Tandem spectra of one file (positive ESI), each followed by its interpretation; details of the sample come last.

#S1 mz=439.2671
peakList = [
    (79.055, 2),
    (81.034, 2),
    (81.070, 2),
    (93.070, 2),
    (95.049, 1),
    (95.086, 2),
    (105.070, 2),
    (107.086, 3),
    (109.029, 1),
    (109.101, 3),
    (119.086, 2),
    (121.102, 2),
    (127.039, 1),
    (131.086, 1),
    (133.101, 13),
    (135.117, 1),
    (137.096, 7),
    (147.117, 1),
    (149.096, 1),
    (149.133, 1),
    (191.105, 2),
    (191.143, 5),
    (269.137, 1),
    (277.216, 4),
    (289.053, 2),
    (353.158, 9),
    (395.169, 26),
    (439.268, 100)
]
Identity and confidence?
Small ions: 149.133 C11H17+, 147.117 C11H15+, 137.096 C9H13O+, 133.101 C10H13+, 131.086 C10H11+, 127.039 C6H7O3+, 121.102 C9H13+, 119.086 C9H11+, 109.101 C8H13+, 109.029 C6H5O2+, 107.086 C8H11+, 105.070 C8H9+, 95.086 C7H11+, 93.070 C7H9+, 81.070 C6H9+, 81.034 C5H5O+, 79.055 C6H7+. Formula: undetermined. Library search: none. Elutes at 9.8 min.

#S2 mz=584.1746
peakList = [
    (81.070, 2, "C6H9+"),
    (86.097, 2, "C5H12N+"),
    (147.044, 4, "C9H7O2+"),
    (153.019, 3, "C7H5O4+"),
    (183.029, 4, "C8H7O5+"),
    (184.074, 6, "C10H11NNaO+"),
    (199.037, 3, "C10H8NaO3+"),
    (225.008, 3),
    (243.016, 5),
    (303.055, 2),
    (306.036, 3),
    (329.032, 6),
    (330.036, 5),
    (336.121, 34, "C18H19NNaO4+"),
    (347.045, 17),
    (348.048, 16, "C17H11NNaO6+"),
    (364.116, 18, "C19H19NNaO5+"),
    (365.055, 5),
    (366.059, 6, "C17H13NNaO7+"),
    (378.132, 4, "C20H21NNaO5+"),
    (480.169, 5),
    (498.172, 2),
    (539.279, 5),
    (540.185, 43, "C26H31NNaO10+ (CO2 lost)"),
    (540.281, 3),
    (565.266, 3),
    (566.269, 3),
    (584.176, 100, "C27H31NNaO12+ (precursor)")
]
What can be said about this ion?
Ion C27H31NNaO12+, likely [M+Na]+ of C27H31NO12; structure open. Elutes at 9.8 min.
Possible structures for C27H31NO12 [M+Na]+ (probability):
- 0.09 COc1cc(C=CC(=O)NCCc2ccc(OC3OC(COC(=O)CC(=O)O)C(O)C(O)C3O)cc2)ccc1O (in silico)
- 0.08 COc1cc(C=CC(=O)NCCc2ccc(O)cc2)ccc1OC1OC(COC(=O)CC(=O)O)C(O)C(O)C1O (in silico)
- 0.03 COc1ccc(C=CC(=O)NCCc2ccc(OC3OC(COC(=O)CC(=O)O)C(O)C(O)C3O)cc2)cc1O (in silico)
- 0.80 something else

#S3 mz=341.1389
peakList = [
    (81.070, 1),
    (83.049, 1),
    (97.065, 2),
    (107.049, 2),
    (111.044, 5, "C6H7O2+"),
    (121.065, 2),
    (123.044, 4, "C7H7O2+"),
    (125.060, 14, "C7H9O2+"),
    (137.024, 9, "C7H5O3+"),
    (141.018, 5, "C6H5O4+"),
    (147.044, 1),
    (151.039, 7, "C8H7O3+ (C12H14O2 lost)"),
    (155.034, 2),
    (165.019, 46, "C8H5O4+ (C12H16O lost)"),
    (165.055, 1),
    (177.055, 1),
    (179.034, 7, "C9H7O4+ (C11H14O lost)"),
    (183.029, 100, "C8H7O5+ (C12H14 lost)"),
    (191.034, 5, "C10H7O4+ (C10H14O lost)"),
    (193.050, 8, "C10H9O4+ (C10H12O lost)"),
    (197.009, 3),
    (197.045, 1),
    (203.034, 1),
    (221.045, 31, "C11H9O5+ (C9H12 lost)"),
    (221.080, 13, "C12H13O4+ (C8H8O lost)"),
    (239.055, 82),
    (285.076, 50, "C16H13O5+ (C4H8 lost)"),
    (341.142, 2, "C20H21O5+ (precursor)")
]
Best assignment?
Tentatively 8-Prenylnaringenin, CC(C)=CCc1c(O)cc(O)c2c1OC(c1ccc(O)cc1)CC2=O or a related isomer (C20H20O5, [M+H]+). Elutes at 9.7 min.
Possible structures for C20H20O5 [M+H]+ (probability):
- 0.22 6-Prenylnaringenin, CC(C)=CCc1c(O)cc2c(c1O)C(=O)CC(c1ccc(O)cc1)O2
- 0.19 8-Prenylnaringenin, CC(C)=CCc1c(O)cc(O)c2c1OC(c1ccc(O)cc1)CC2=O
- 0.59 something else

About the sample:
Organism: Solanum lycopersicum
Instrument: Q Exactive
Material: Core
Extract: methanol-water (1:1)
Method: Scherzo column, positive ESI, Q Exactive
Project: Tomato Endophyte Positive Mode
